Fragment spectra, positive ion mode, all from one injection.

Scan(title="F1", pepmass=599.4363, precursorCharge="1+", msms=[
    (57.034,9,"C3H5O+"),
    (57.071,4,"C4H9+"),
    (59.050,100,"C3H7O+"),
    (71.086,3),
    (87.045,3),
    (89.060,12,"C4H9O2+"),
    (90.977,3),
    (101.060,19,"C5H9O2+"),
    (115.076,4),
    (117.091,18,"C6H13O2+"),
    (131.053,2),
    (133.086,3),
    (139.016,3),
    (369.176,2)
])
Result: Tentatively CC(O)COC(C)COC(C)COC(C)COC(C)COCC(C)OCC(C)OCC(C)OCC(C)OCC(C)O or a related isomer (C30H62O11, [M+H]+). (p = 0.52). RT 1686 s.
Chance of each structure for C30H62O11 [M+H]+: PPG (10), CC(O)COC(C)COC(C)COC(C)COC(C)COC(C)COC(C)COC(C)COC(C)COC(C)CO 30% | CC(O)COC(C)COC(C)COC(C)COC(C)COCC(C)OCC(C)OCC(C)OCC(C)OCC(C)O 13% | not listed 57%

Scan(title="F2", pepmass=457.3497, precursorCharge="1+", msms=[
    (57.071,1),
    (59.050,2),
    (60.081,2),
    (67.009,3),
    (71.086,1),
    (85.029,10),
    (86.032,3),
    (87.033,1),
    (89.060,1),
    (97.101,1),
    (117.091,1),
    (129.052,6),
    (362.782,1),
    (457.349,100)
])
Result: Low-mass fragments fit 117.091 C6H13O2+, 89.060 C4H9O2+, 85.029 C4H5O2+, 71.086 C5H11+, 60.081 C3H10N+, 57.071 C4H9+. Commonly read as 85.029 (the acylcarnitine marker), though other structures fit. Formula: undetermined. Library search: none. RT 1687 s.

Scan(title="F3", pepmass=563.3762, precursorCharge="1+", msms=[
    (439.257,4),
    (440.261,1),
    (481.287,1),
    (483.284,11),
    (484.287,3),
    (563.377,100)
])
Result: Composition C27H56NaO10+; not identified further. Another ion of the same compound would help confirm this. RT 1686 s.

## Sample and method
Source: Vulcanidas insolatus
Mass spectrometer: Q Exactive
Preparation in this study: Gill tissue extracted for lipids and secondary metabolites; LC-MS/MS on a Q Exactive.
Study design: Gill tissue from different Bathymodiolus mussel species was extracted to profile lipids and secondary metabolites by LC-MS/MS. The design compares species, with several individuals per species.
Material: gill tissue
Project: Bathymodiolus comp
Accession: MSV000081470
